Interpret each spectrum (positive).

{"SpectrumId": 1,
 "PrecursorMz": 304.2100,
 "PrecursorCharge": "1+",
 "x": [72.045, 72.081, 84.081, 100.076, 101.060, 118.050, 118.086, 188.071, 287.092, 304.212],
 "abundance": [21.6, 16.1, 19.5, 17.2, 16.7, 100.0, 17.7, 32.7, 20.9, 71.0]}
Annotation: Ion formula probably C15H30NO5+. Retention 142 s.
Peaks:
72.045 = C3H6NO+
72.081 = C4H10N+
84.081 = C5H10N+
100.076 = C5H10NO+
101.060 = C5H9O2+
118.050 = C4H8NO3+
118.086 = C5H12NO2+
304.212 = C15H30NO5+ (precursor)

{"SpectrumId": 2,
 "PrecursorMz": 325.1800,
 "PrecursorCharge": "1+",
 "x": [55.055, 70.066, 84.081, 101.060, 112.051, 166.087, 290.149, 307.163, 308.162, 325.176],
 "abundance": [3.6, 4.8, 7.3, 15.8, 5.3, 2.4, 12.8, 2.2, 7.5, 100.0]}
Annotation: Low-mass fragments fit 101.060 C5H9O2+, 84.081 C5H10N+, 70.066 C4H8N+, 55.055 C4H7+. Often a marker: 84.081 (lysine or pipecolate immonium), 70.066 (proline immonium); isomers are possible. No formula scored well. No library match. Retention 143 s.

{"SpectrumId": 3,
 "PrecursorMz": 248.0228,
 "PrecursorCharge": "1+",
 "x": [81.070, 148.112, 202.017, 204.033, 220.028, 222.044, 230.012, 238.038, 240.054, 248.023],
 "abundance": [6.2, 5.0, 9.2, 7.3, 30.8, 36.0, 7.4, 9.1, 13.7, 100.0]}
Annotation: Reads as calcium adduct ion (CaC10H10NO4+). Retention 143 s.

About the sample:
Organism or sample type: Mus musculus
MS platform: Q Exactive
This injection: treatment: BBS (control); time: surgery; sleep: ad libitum; material: stool; latitude and longitude as deposited: 42.06 N, 87.67 W; extract: methanol-water (1:1); method: C18 reverse phase, positive mode, Q Exactive; strain: C57BL/6N
Data set: ONR Primary - Stool
Tags: sleep, GNPS, ONR, Stool, Metabolomics
